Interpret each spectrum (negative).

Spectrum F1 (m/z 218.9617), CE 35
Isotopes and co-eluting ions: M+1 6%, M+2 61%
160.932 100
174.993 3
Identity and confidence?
Composition C8H5Cl2O3-; not identified further. This scan alone may not settle the call. Some main peaks are unassigned, so the spectrum may be mixed. tR 35.5 min.

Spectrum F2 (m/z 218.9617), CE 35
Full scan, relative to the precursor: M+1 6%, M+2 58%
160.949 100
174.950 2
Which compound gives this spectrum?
Tentative composition C8H5Cl2O3-. Some main peaks are unassigned, so the spectrum may be mixed. tR 35.5 min.

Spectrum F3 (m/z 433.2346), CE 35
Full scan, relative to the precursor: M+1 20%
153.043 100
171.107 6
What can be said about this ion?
Tentative composition C21H38O7P-. This scan alone may not settle the call. Some main peaks are unassigned, so the spectrum may be mixed. tR 35.4 min.

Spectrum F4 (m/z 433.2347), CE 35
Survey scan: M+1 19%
153.020 100 C7H5O4-
171.097 6
What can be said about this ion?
Tentatively the lipid LPA 18:2 (C21H39O7P, [M-H]-). This scan alone may not settle the call. Estimated probability 0.67. tR 35.3 min.

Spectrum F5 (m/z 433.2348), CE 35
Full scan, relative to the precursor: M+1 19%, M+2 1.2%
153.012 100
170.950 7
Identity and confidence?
Tentatively the lipid LPA 18:2 (C21H39O7P, [M-H]-). This scan alone may not settle the call. Estimated probability 0.67. tR 35.2 min.

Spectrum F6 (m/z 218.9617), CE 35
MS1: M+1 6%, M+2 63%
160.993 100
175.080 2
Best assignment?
Tentative composition C8H5Cl2O3-. This scan alone may not settle the call. Some main peaks are unassigned, so the spectrum may be mixed. tR 35.4 min.

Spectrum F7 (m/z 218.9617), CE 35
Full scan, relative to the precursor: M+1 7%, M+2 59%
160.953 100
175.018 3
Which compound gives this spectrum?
Composition C8H5Cl2O3-; not identified further. Some main peaks are unassigned, so the spectrum may be mixed. tR 35.5 min.

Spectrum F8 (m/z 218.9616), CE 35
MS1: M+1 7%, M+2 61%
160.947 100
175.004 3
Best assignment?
Tentative composition C8H5Cl2O3-. This scan alone may not settle the call. Some main peaks are unassigned, so the spectrum may be mixed. tR 35.4 min.

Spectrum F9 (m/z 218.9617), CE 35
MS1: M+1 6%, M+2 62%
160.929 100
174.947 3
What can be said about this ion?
Composition C8H5Cl2O3-; not identified further. This scan alone may not settle the call. Some main peaks are unassigned, so the spectrum may be mixed. tR 35.4 min.

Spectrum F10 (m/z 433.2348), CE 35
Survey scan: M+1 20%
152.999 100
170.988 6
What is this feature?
Tentative composition C21H38O7P-. This scan alone may not settle the call. Some main peaks are unassigned, so the spectrum may be mixed. tR 35.5 min.

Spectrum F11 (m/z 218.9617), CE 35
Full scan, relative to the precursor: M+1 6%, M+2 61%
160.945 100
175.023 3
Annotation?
Tentative composition C8H5Cl2O3-. Some main peaks are unassigned, so the spectrum may be mixed. tR 35.3 min.

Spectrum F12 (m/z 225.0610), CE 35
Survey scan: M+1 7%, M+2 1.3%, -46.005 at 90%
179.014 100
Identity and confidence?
Tentative composition C7H13O8-. This scan alone may not settle the call. Some main peaks are unassigned, so the spectrum may be mixed. tR 35.2 min.

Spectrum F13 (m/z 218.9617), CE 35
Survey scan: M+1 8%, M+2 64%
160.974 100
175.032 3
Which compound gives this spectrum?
Tentative composition C8H5Cl2O3-. This scan alone may not settle the call. Some main peaks are unassigned, so the spectrum may be mixed. tR 35.3 min.

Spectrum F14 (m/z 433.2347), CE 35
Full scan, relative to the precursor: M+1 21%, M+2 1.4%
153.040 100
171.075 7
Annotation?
Tentative composition C21H38O7P-. This scan alone may not settle the call. tR 35.5 min.

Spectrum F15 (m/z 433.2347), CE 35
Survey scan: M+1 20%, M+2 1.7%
152.997 100 C3H6O5P-
170.989 6
Identity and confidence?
Probably LPA 18:2, C21H39O7P, as [M-H]-. Estimated probability 0.72. tR 35.3 min.

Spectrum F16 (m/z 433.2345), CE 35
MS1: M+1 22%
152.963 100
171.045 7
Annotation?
Tentative composition C21H38O7P-. This scan alone may not settle the call. Some main peaks are unassigned, so the spectrum may be mixed. tR 35.4 min.

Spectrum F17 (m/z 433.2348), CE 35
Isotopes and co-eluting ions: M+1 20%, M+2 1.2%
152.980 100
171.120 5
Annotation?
Tentative composition C21H38O7P-. This scan alone may not settle the call. Some main peaks are unassigned, so the spectrum may be mixed. tR 35.4 min.

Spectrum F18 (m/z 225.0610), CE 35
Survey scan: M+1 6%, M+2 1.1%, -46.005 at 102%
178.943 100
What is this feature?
Tentative composition C7H13O8-. This scan alone may not settle the call. Some main peaks are unassigned, so the spectrum may be mixed. tR 35.2 min.

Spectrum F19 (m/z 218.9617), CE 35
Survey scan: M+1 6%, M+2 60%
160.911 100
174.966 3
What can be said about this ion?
Tentative composition C8H5Cl2O3-. This scan alone may not settle the call. Some main peaks are unassigned, so the spectrum may be mixed. tR 35.3 min.

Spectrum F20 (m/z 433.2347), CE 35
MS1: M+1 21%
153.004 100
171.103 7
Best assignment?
Tentative composition C21H38O7P-. This scan alone may not settle the call. tR 35.3 min.

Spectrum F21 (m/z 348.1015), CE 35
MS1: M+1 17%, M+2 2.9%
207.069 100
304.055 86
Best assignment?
Tentative composition C16H18N3O4S-. This scan alone may not settle the call. tR 35.5 min.

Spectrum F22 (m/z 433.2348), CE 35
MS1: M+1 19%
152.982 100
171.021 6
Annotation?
Tentative composition C21H38O7P-. This scan alone may not settle the call. tR 35.2 min.

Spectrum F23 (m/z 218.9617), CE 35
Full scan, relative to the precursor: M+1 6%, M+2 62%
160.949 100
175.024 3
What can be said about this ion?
Tentative composition C8H5Cl2O3-. Some main peaks are unassigned, so the spectrum may be mixed. tR 35.2 min.

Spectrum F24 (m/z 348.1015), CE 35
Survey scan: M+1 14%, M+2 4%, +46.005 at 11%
207.013 100 C10H7O3S- (loss of C6H11N3O)
304.092 92
Annotation?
Tentatively Ampicillin, CC1(C)SC2C(NC(=O)C(N)c3ccccc3)C(=O)N2C1C(=O)O or a related isomer (C16H19N3O4S, [M-H]-). This scan alone may not settle the call. Estimated probability 0.56. tR 35.5 min.
Ranked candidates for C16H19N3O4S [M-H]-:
  Ampicillin, CC1(C)SC2C(NC(=O)C(N)c3ccccc3)C(=O)N2C1C(=O)O 0.56
  CC1(C)SC2CN(NC(=O)Cc3ccccc3)C(=O)N2C1C(=O)O 0.03
  CC1(C(=O)O)CSC2C(NC(=O)C(N)c3ccccc3)C(=O)N2C1 0.03
  other 0.38

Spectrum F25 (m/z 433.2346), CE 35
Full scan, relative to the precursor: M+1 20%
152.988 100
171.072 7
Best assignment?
Tentative composition C21H38O7P-. This scan alone may not settle the call. Some main peaks are unassigned, so the spectrum may be mixed. tR 35.4 min.

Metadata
Listed for the study as a whole: Jatropha curcas, blank sample
Acquired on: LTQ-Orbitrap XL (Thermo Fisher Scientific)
Sample metadata: organism: Jatropha curcas; dev stage: stage 3; isolate: KDRI2022_SE15_JC0003; tissue: fruit
Dataset: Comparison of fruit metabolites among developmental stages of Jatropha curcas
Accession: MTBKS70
